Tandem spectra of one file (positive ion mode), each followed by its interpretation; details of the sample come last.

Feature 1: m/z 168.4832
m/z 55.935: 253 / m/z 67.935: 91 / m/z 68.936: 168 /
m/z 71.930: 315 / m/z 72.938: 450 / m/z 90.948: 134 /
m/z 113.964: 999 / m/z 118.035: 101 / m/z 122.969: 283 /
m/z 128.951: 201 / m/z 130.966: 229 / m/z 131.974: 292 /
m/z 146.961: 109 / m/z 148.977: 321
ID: Likely inorganic or metal-containing ion. It comes off at 22.3 min.

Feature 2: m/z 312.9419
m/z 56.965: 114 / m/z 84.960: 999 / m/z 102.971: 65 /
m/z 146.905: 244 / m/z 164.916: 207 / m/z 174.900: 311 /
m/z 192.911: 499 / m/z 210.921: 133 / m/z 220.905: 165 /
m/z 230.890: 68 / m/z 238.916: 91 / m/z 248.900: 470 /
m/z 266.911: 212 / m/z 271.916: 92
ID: Likely inorganic or metal-containing ion. It comes off at 22.2 min.

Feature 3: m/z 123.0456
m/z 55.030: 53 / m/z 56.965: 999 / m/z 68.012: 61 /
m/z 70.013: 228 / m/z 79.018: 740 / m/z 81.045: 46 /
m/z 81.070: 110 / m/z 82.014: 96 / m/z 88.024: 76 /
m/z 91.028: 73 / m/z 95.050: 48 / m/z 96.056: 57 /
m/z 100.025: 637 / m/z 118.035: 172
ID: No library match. Formula: undetermined. Low-mass fragments fit 79.018 C5H3O+. It comes off at 22.5 min.

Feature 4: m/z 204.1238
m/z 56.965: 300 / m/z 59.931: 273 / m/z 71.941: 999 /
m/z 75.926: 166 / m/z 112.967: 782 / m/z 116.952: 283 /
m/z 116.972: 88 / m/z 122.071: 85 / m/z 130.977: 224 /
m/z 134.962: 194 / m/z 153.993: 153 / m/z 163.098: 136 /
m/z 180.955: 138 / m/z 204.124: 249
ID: Ion formula C10H14N5+; adduct and structure open. This ion alone may not settle the call. Much of the strong signal is not assigned to this ion. It comes off at 22.1 min.

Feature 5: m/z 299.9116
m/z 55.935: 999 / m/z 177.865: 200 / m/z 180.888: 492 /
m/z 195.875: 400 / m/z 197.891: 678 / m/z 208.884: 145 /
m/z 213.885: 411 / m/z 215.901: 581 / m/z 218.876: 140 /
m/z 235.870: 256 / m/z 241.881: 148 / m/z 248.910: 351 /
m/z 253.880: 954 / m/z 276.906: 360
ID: Likely inorganic or metal-containing ion. It comes off at 22.5 min.

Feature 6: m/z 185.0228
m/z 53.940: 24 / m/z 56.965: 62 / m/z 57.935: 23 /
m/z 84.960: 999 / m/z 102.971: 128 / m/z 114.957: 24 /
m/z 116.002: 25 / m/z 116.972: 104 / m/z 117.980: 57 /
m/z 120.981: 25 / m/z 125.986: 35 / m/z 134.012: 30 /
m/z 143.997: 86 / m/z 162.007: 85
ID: Probably not a sample metabolite as such: calcium adduct ion, CaC5H9N2O3+. It comes off at 22.8 min.

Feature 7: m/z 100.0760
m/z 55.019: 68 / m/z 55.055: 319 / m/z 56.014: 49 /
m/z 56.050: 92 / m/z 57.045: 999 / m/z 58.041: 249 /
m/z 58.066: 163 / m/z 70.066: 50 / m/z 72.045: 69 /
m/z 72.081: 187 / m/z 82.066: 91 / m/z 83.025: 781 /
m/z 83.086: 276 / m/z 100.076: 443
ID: Tentative composition C5H10NO+. It comes off at 23.0 min.

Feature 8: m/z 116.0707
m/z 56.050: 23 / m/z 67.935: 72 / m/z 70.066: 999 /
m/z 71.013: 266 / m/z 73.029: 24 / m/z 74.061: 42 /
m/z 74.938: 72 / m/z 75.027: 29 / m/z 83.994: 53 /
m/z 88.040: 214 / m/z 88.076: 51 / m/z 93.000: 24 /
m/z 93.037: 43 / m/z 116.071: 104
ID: C5H10NO2+; most likely C5H9NO2 as [M+H]+. No structure assigned. Likely class: Carboxylic acids and derivatives. It comes off at 22.3 min.
Chance of each structure for C5H9NO2 [M+H]+: Proline, O=C(O)C1CCCN1 (0.40); none of these (0.60)
Assigned peaks: 70.066: C4H8N+ (CH2O2 lost); 71.013: C3H3O2+ (C2H7N lost); 74.061: C3H8NO+ (C2H2O lost); 88.040: C3H6NO2+ (C2H4 lost); 88.076: C4H10NO+ (CO lost); 116.071: C5H10NO2+ precursor

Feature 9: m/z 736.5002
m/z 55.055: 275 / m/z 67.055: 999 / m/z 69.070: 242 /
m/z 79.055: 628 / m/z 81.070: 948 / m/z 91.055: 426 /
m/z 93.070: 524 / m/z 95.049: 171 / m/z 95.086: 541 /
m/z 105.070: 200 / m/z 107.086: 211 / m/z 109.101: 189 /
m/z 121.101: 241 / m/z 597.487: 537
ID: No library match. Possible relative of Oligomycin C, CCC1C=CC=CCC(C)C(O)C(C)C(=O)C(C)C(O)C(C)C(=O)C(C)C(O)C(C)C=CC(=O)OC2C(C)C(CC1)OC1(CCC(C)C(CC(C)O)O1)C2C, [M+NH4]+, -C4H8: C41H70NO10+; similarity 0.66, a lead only. Tentative formulas, best first: C41H70NO10+ 0.18. Low-mass fragments fit 121.101 C9H13+, 109.101 C8H13+, 107.086 C8H11+, 105.070 C8H9+, 95.086 C7H11+, 95.049 C6H7O+, 93.070 C7H9+, 91.055 C7H7+, 81.070 C6H9+, 79.055 C6H7+, 69.070 C5H9+, 67.055 C5H7+, 55.055 C4H7+. Commonly read as 91.055 (benzyl or tropylium), though other structures fit. It comes off at 22.2 min.

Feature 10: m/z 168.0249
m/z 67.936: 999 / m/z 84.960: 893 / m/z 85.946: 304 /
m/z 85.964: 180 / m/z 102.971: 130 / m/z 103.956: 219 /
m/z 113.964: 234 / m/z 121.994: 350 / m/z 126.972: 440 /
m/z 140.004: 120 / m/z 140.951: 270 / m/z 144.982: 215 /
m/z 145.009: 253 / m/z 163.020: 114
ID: Likely inorganic or metal-containing ion. It comes off at 22.6 min.

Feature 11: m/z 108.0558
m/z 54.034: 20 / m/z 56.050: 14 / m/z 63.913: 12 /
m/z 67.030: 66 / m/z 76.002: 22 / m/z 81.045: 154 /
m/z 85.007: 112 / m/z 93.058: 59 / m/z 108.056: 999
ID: Tentative composition C5H6N3+. It comes off at 23.0 min.
Assigned peaks: 54.034: C3H4N+ (C2H2N2 lost); 67.030: C3H3N2+ (C2H3N lost); 81.045: C4H5N2+ (HCN lost); 108.056: C5H6N3+ precursor

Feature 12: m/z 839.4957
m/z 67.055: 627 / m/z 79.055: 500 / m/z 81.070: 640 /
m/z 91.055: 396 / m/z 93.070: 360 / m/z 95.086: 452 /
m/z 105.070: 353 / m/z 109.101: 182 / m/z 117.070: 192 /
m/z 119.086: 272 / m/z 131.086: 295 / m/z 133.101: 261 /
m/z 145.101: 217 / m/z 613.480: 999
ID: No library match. Formula: undetermined. Low-mass fragments fit 145.101 C11H13+, 133.101 C10H13+, 131.086 C10H11+, 119.086 C9H11+, 117.070 C9H9+, 109.101 C8H13+, 105.070 C8H9+, 95.086 C7H11+, 93.070 C7H9+, 91.055 C7H7+, 81.070 C6H9+, 79.055 C6H7+, 67.055 C5H7+. Commonly read as 91.055 (benzyl or tropylium), though other structures fit. It comes off at 22.3 min.

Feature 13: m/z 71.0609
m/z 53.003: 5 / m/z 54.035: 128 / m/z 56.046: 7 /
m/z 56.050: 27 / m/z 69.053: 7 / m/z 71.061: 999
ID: Tentative composition C3H7N2+. It comes off at 22.1 min.
Chance of each structure for C3H6N2 [M+H]+: Aminopropionitrile, N#CCCN (0.13); 2-Imidazoline, C1=NCCN1 (0.04); none of these (0.83)
Assigned peaks: 54.035: C3H4N+ (NH3 lost); 71.061: C3H7N2+ precursor

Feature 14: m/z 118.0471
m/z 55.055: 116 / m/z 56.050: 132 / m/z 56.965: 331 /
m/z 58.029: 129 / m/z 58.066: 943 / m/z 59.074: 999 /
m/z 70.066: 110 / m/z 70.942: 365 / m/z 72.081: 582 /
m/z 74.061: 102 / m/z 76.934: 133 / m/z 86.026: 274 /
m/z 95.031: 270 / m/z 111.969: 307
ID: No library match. Formula: undetermined. Low-mass fragments fit 55.055 C4H7+. It comes off at 22.5 min.

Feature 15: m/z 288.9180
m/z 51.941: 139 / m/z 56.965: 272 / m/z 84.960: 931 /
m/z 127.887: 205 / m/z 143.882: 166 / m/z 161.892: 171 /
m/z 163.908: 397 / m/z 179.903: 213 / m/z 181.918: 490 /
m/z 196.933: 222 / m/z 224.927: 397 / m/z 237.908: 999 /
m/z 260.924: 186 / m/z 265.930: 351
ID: Likely inorganic or metal-containing ion. It comes off at 22.3 min.

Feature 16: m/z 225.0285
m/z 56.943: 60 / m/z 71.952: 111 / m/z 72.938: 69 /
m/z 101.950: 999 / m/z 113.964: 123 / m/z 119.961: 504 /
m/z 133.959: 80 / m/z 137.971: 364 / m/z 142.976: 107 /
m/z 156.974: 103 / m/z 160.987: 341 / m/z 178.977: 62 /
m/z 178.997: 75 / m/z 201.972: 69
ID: Likely inorganic or metal-containing ion. It comes off at 22.3 min.

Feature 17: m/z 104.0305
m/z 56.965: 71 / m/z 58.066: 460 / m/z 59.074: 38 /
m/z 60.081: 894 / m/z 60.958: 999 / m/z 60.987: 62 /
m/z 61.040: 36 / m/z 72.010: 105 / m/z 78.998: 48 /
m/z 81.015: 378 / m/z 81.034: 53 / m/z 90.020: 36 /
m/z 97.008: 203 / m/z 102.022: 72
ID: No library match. Formula: undetermined. It comes off at 23.7 min.

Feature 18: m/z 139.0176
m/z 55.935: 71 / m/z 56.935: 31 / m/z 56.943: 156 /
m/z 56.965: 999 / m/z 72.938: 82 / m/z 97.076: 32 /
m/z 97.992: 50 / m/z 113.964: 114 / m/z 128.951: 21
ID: Likely inorganic or metal-containing ion. It comes off at 22.5 min.

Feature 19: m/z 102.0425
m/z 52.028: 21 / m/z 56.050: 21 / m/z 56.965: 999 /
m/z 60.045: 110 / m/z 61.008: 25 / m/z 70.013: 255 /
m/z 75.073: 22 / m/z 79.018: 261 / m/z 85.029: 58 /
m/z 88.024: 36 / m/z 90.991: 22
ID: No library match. Formula: undetermined. Low-mass fragments fit 60.045 C2H6NO+. It comes off at 22.7 min.

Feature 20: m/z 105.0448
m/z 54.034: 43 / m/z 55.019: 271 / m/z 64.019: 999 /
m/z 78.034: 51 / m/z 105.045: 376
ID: Tentative composition C6H5N2+. May be an in-source fragment. It comes off at 22.1 min.
Assigned peaks: 64.019: C4H2N+ (C2H3N lost); 78.034: C5H4N+ (HCN lost); 105.045: C6H5N2+ precursor

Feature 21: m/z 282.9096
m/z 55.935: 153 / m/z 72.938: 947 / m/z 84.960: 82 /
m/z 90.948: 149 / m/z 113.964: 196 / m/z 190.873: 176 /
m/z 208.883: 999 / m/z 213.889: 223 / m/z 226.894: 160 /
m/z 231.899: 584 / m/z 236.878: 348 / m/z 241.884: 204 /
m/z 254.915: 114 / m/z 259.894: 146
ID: Likely inorganic or metal-containing ion. It comes off at 22.3 min.

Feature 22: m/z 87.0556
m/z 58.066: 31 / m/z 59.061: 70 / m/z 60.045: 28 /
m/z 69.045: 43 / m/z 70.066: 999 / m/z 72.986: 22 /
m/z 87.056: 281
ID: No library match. Formula: undetermined. Low-mass fragments fit 59.061 C2H7N2+. It comes off at 23.4 min.

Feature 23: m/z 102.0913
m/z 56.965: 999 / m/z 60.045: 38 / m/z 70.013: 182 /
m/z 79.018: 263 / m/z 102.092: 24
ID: Tentative composition C5H12NO+. The call may need more than this one scan. Much of the strong signal is not assigned to this ion. It comes off at 23.2 min.

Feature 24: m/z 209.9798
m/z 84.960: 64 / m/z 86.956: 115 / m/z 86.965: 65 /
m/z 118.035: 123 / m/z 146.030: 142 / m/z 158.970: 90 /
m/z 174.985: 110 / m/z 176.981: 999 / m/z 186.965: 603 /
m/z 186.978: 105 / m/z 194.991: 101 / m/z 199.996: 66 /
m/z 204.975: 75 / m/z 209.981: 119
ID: Likely inorganic or metal-containing ion. It comes off at 22.6 min.

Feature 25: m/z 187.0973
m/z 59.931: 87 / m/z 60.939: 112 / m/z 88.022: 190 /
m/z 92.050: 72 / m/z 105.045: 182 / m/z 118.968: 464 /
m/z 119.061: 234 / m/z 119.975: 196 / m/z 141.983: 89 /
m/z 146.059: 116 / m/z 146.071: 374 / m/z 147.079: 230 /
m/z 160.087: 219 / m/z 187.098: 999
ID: Ion formula C10H11N4+; adduct and structure open. It comes off at 22.1 min.
Assigned peaks: 92.050: C6H6N+ (C4H5N3 lost); 105.045: C6H5N2+ (C4H6N2 lost); 119.061: C7H7N2+ (C3H4N2 lost); 146.059: C7H6N4+•; 146.071: C8H8N3+ (C2H3N lost); 147.079: C8H9N3+•; 160.087: C9H10N3+ (HCN lost); 187.098: C10H11N4+ precursor

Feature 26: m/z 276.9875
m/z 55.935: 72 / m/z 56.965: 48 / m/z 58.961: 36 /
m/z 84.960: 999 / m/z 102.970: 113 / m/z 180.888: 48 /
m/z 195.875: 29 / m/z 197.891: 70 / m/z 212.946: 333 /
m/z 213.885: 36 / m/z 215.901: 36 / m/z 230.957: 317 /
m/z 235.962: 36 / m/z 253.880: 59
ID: Likely inorganic or metal-containing ion. It comes off at 22.5 min.

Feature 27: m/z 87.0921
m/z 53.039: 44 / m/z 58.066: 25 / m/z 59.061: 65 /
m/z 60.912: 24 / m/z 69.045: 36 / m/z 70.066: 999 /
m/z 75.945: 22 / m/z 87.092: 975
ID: C4H11N2+; most likely C4H10N2 as [M+H]+. No structure assigned. It comes off at 23.4 min.
Assigned peaks: 59.061: C2H7N2+ (C2H4 lost); 70.066: C4H8N+ (NH3 lost); 87.092: C4H11N2+ precursor

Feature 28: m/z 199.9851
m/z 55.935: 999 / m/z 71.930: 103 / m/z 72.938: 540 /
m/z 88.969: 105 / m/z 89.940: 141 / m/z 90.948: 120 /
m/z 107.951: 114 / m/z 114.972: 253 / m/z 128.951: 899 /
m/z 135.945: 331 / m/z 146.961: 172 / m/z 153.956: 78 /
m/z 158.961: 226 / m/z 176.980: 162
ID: Likely inorganic or metal-containing ion. It comes off at 23.1 min.

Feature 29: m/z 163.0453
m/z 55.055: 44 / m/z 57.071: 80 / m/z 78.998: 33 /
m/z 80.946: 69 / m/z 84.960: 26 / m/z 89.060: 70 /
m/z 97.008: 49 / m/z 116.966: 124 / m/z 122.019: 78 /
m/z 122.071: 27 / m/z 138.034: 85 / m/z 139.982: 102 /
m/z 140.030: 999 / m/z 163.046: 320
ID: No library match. Formula: undetermined. It comes off at 23.3 min.

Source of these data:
Organism or sample type: Arabidopsis thaliana
Acquired on: Q Exactive
Preparation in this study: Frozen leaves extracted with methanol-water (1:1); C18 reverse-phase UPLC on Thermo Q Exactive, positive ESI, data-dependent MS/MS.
Setting: far-red enriched light
Extract: methanol-water (1:1)
Treatment: wounding
Time: 6 h after wounding
Method: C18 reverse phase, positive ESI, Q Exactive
Material: leaves
Genotype: sulfotransferase 2a mutant
Data set: Athaliana WT mutant 0-6h positive mode
Repository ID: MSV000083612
